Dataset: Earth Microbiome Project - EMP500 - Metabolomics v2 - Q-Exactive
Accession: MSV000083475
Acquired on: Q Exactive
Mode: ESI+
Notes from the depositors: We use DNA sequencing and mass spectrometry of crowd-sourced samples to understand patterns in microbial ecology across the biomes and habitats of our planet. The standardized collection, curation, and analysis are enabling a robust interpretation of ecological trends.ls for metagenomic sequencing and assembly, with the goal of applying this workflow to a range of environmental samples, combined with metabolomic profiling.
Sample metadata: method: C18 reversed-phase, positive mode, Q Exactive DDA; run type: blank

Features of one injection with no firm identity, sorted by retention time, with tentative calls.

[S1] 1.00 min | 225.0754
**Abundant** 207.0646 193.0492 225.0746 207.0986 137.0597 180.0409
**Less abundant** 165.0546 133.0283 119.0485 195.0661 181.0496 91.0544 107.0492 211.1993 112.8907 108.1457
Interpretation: Tentative composition C11H13O5+.
Fragment ions: m/z 91.0544 C7H7+; m/z 107.0492 C7H7O+; m/z 119.0485 C8H7O+; m/z 133.0283 C8H5O2+ (loss of C3H8O3); m/z 137.0597 C8H9O2+ (loss of C3H4O3); m/z 165.0546 C9H9O3+ (loss of C2H4O2); m/z 180.0409 C9H8O4+•; m/z 181.0496 C9H9O4+ (loss of C2H4O); m/z 193.0492 C10H9O4+ (loss of CH4O); m/z 207.0646 C11H11O4+ (loss of H2O); m/z 225.0746 C11H13O5+ precursor

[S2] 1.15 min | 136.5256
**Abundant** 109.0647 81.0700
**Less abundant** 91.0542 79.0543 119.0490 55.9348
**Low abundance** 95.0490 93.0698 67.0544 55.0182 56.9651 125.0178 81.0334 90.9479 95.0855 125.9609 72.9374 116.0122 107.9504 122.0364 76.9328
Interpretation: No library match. No formula scored well.

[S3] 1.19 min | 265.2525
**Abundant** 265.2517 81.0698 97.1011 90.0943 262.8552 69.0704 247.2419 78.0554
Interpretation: Ion formula C18H33O+; adduct and structure open.
Fragment ions: m/z 69.0704 C5H9+; m/z 81.0698 C6H9+; m/z 97.1011 C7H13+; m/z 247.2419 C18H31+ (loss of H2O); m/z 265.2517 C18H33O+ precursor

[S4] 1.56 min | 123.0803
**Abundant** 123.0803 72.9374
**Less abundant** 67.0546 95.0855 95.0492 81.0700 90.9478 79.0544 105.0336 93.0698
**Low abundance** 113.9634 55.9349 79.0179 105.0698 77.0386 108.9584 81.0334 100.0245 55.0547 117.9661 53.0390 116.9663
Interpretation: Ion formula C8H11O+; adduct and structure open.
Fragment ions: m/z 53.0390 C4H5+ (loss of C4H6O); m/z 55.0547 C4H7+ (loss of C4H4O); m/z 67.0546 C5H7+ (loss of C3H4O); m/z 77.0386 C6H5+ (loss of C2H6O); m/z 79.0179 C5H3O+ (loss of C3H8); m/z 79.0544 C6H7+ (loss of C2H4O); m/z 81.0334 C5H5O+ (loss of C3H6); m/z 81.0700 C6H9+ (loss of C2H2O); m/z 93.0698 C7H9+ (loss of CH2O); m/z 95.0492 C6H7O+ (loss of C2H4); m/z 95.0855 C7H11+ (loss of CO); m/z 105.0698 C8H9+ (loss of H2O); m/z 123.0803 C8H11O+ precursor

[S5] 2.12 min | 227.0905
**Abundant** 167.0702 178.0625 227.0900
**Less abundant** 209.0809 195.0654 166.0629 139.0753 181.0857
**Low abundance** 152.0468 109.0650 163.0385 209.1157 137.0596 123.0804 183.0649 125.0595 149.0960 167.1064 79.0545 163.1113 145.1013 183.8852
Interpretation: Likely formula C11H14O5 ([M+H]+, ion C11H15O5+).
Fragment ions: m/z 79.0545 C6H7+; m/z 109.0650 C7H9O+; m/z 123.0804 C8H11O+; m/z 125.0595 C7H9O2+; m/z 137.0596 C8H9O2+ (loss of C3H6O3); m/z 139.0753 C8H11O2+ (loss of C3H4O3); m/z 149.0960 C10H13O+ (loss of CH2O4); m/z 152.0468 C8H8O3+•; m/z 163.0385 C9H7O3+ (loss of C2H8O2); m/z 166.0629 C9H10O3+•; m/z 167.0702 C9H11O3+ (loss of C2H4O2); m/z 178.0625 C10H10O3+•; m/z 181.0857 C10H13O3+ (loss of CH2O2); m/z 183.0649 C9H11O4+ (loss of C2H4O); m/z 195.0654 C10H11O4+ (loss of CH4O); m/z 209.0809 C11H13O4+ (loss of H2O); m/z 227.0900 C11H15O5+ precursor

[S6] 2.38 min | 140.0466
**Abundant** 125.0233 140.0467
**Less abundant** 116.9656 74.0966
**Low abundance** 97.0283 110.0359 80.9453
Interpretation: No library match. No formula scored well. Precursor loses CH2O to 110.0359. Small ions: 125.0233 C6H5O3+, 97.0283 C5H5O2+.

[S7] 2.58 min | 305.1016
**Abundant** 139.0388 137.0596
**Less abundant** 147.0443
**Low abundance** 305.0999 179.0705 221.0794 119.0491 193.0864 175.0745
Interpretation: [M+H]+ of C16H16O6; best candidate, uncertain: Symplocosidin, COc1cc(C2Oc3cc(O)cc(O)c3CC2O)ccc1O. Likely class: Flavonoids.
Candidates for C16H16O6 [M+H]+, with the chance of each: 0.58 Symplocosidin, COc1cc(C2Oc3cc(O)cc(O)c3CC2O)ccc1O; 0.10 4'-O-Methylcatechin, COc1ccc(C2Oc3cc(O)cc(O)c3CC2O)cc1O; 0.32 none of these
Fragment ions: m/z 119.0491 C8H7O+; m/z 137.0596 C8H9O2+; m/z 139.0388 C7H7O3+; m/z 147.0443 C9H7O2+; m/z 175.0745 C11H11O2+; m/z 179.0705 C10H11O3+; m/z 193.0864 C11H13O3+; m/z 305.0999 C16H17O6+ precursor

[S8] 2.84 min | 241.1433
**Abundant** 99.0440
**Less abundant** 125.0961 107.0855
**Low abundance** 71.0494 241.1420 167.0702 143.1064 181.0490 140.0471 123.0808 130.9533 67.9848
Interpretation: Likely formula C13H20O4 ([M+H]+, ion C13H21O4+).
Candidates for C13H20O4 [M+H]+, with the chance of each: 0.09 6,6-dimethylundecane-2,5,7,10-tetrone, CC(=O)CCC(=O)C(C)(C)C(=O)CCC(C)=O (in silico); 0.05 tridecane-2,5,9,12-tetrone, CC(=O)CCC(=O)CCCC(=O)CCC(C)=O; 0.03 tridecane-2,5,8,12-tetrone, CC(=O)CCCC(=O)CCC(=O)CCC(C)=O; 0.83 none of these
Fragment ions: m/z 71.0494 C4H7O+; m/z 99.0440 C5H7O2+; m/z 107.0855 C8H11+; m/z 123.0808 C8H11O+; m/z 125.0961 C8H13O+; m/z 143.1064 C8H15O2+ (loss of C5H6O2); m/z 167.0702 C9H11O3+ (loss of C4H10O); m/z 241.1420 C13H21O4+ precursor

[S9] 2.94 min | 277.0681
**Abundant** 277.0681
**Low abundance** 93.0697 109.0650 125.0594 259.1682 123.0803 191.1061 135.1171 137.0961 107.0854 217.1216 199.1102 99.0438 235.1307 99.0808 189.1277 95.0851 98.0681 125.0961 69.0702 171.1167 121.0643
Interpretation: Tentative composition C12H14NaO6+.
Fragment ions: m/z 69.0702 C5H9+; m/z 93.0697 C7H9+; m/z 95.0851 C7H11+; m/z 99.0438 C5H7O2+; m/z 99.0808 C6H11O+; m/z 107.0854 C8H11+; m/z 109.0650 C7H9O+; m/z 121.0643 C8H9O+; m/z 123.0803 C8H11O+; m/z 125.0594 C7H9O2+; m/z 125.0961 C8H13O+; m/z 137.0961 C9H13O+; m/z 277.0681 C12H14NaO6+ precursor

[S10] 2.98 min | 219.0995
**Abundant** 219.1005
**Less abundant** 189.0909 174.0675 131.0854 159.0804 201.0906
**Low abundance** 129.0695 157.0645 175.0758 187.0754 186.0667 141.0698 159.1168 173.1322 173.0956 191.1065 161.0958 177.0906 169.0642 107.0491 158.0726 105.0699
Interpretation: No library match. No formula scored well. Small ions: 131.0854 C10H11+, 129.0695 C10H9+, 107.0491 C7H7O+, 105.0699 C8H9+.

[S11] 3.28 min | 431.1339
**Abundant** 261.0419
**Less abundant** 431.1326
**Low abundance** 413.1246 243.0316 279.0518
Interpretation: Ion formula C22H23O9+; adduct and structure open. This scan alone may not settle the call.

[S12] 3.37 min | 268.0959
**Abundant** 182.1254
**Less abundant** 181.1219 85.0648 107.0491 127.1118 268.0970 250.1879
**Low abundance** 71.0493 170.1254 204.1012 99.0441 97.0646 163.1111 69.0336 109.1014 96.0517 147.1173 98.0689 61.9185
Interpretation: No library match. No formula scored well. Small ions: 127.1118 C8H15O+, 109.1014 C8H13+, 107.0491 C7H7O+, 99.0441 C5H7O2+, 97.0646 C6H9O+, 85.0648 C5H9O+, 71.0493 C4H7O+, 69.0336 C4H5O+.

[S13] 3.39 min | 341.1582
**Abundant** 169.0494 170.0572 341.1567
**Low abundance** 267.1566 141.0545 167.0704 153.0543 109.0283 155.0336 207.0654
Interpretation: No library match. Formula candidates: C11H26N4O6P+ 0.18; C17H25O7+ 0.12. Small ions: 169.0494 C8H9O4+, 167.0704 C9H11O3+, 153.0543 C8H9O3+, 141.0545 C7H9O3+.

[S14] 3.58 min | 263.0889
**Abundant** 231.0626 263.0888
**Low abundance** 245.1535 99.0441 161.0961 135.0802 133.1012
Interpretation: Likely formula C12H16O5 ([M+Na]+, ion C12H16NaO5+).
Fragment ions: m/z 99.0441 C5H7O2+; m/z 133.1012 C10H13+; m/z 135.0802 C9H11O+; m/z 161.0961 C11H13O+; m/z 231.0626 C11H12NaO4+ (loss of CH4O); m/z 263.0888 C12H16NaO5+ precursor

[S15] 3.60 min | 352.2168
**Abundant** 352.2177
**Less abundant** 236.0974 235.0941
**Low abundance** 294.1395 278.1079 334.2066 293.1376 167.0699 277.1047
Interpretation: Tentative composition C18H32NaO5+. What was isolated is the M+1 isotope of that ion.

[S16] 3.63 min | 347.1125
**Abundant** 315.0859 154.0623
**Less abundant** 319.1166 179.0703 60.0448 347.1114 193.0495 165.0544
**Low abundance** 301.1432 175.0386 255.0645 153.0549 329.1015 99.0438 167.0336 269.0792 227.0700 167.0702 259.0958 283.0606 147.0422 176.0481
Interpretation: Likely formula C18H18O7 ([M+H]+, ion C18H19O7+).
Fragment ions: m/z 99.0438 C5H7O2+; m/z 153.0549 C8H9O3+; m/z 154.0623 C8H10O3+•; m/z 165.0544 C9H9O3+; m/z 167.0336 C8H7O4+; m/z 167.0702 C9H11O3+; m/z 175.0386 C10H7O3+; m/z 179.0703 C10H11O3+; m/z 193.0495 C10H9O4+; m/z 227.0700 C14H11O3+; m/z 255.0645 C15H11O4+ (loss of C3H8O3); m/z 259.0958 C15H15O4+ (loss of C3H4O3); m/z 283.0606 C16H11O5+ (loss of C2H8O2); m/z 315.0859 C17H15O6+ (loss of CH4O); m/z 319.1166 C17H19O6+ (loss of CO); m/z 329.1015 C18H17O6+ (loss of H2O); m/z 347.1114 C18H19O7+ precursor

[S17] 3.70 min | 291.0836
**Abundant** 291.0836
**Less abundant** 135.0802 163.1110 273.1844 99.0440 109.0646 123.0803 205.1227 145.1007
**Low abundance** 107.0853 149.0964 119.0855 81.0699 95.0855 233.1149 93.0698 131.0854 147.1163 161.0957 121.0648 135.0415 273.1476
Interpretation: Tentative composition C13H16NaO6+. This ion alone may not settle the call.
Fragment ions: m/z 81.0699 C6H9+; m/z 93.0698 C7H9+; m/z 95.0855 C7H11+; m/z 99.0440 C5H7O2+; m/z 107.0853 C8H11+; m/z 109.0646 C7H9O+; m/z 119.0855 C9H11+; m/z 121.0648 C8H9O+; m/z 123.0803 C8H11O+; m/z 131.0854 C10H11+; m/z 135.0415 C6H8NaO2+; m/z 135.0802 C9H11O+; m/z 145.1007 C11H13+; m/z 149.0964 C10H13O+; m/z 161.0957 C11H13O+; m/z 163.1110 C11H15O+; m/z 291.0836 C13H16NaO6+ precursor

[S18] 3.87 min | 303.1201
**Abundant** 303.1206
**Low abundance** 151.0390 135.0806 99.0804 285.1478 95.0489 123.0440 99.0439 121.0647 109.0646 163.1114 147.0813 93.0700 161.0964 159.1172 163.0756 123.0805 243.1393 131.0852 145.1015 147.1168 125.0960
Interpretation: Tentative composition C15H20NaO5+.
Candidates for C15H20O5 [M+Na]+, with the chance of each: 0.20 diethyl 2-[(4-methoxyphenyl)methyl]propanedioate, CCOC(=O)C(Cc1ccc(OC)cc1)C(=O)OCC; 0.80 none of these
Fragment ions: m/z 93.0700 C7H9+; m/z 95.0489 C6H7O+; m/z 99.0439 C5H7O2+; m/z 99.0804 C6H11O+; m/z 109.0646 C7H9O+; m/z 121.0647 C8H9O+; m/z 123.0440 C7H7O2+; m/z 123.0805 C8H11O+; m/z 125.0960 C8H13O+; m/z 131.0852 C10H11+; m/z 135.0806 C9H11O+; m/z 145.1015 C11H13+; m/z 147.0813 C10H11O+; m/z 147.1168 C11H15+; m/z 151.0390 C8H7O3+; m/z 159.1172 C12H15+; m/z 161.0964 C11H13O+; m/z 163.0756 C10H11O2+; m/z 163.1114 C11H15O+; m/z 303.1206 C15H20NaO5+ precursor

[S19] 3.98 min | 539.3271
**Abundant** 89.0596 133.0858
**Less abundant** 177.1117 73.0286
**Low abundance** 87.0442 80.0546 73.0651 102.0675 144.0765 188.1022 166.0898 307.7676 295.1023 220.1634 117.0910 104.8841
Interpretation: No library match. No formula scored well. Small ions: 144.0765 C5H10N3O2+, 133.0858 C6H13O3+, 89.0596 C4H9O2+, 87.0442 C4H7O2+, 73.0651 C4H9O+, 73.0286 C3H5O2+. Often a marker: 133.0858 (polyethylene glycol unit), 89.0596 (polyethylene glycol unit); isomers are possible.

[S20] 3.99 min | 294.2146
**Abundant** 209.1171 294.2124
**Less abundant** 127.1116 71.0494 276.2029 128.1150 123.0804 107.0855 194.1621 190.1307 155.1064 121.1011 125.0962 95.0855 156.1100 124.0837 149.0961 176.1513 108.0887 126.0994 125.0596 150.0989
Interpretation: Tentative composition C18H29O3+. What was isolated is the M+1 isotope of that ion.

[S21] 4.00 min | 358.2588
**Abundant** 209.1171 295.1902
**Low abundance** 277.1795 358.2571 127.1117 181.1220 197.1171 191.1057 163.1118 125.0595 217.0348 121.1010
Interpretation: Tentative composition C19H36NO5+. This scan alone may not settle the call.

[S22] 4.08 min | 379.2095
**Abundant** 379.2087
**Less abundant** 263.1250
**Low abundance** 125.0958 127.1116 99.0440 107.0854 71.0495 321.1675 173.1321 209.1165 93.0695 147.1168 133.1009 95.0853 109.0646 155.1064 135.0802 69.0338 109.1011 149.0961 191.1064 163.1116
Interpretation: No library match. Formula candidates: C19H32NaO6+ 0.21. Small ions: 173.1321 C13H17+, 163.1116 C11H15O+, 155.1064 C9H15O2+, 149.0961 C10H13O+, 147.1168 C11H15+, 135.0802 C9H11O+, 133.1009 C10H13+, 127.1116 C8H15O+, 125.0958 C8H13O+, 109.1011 C8H13+, 109.0646 C7H9O+, 107.0854 C8H11+, 99.0440 C5H7O2+, 95.0853 C7H11+, 93.0695 C7H9+, 71.0495 C4H7O+, 69.0338 C4H5O+.
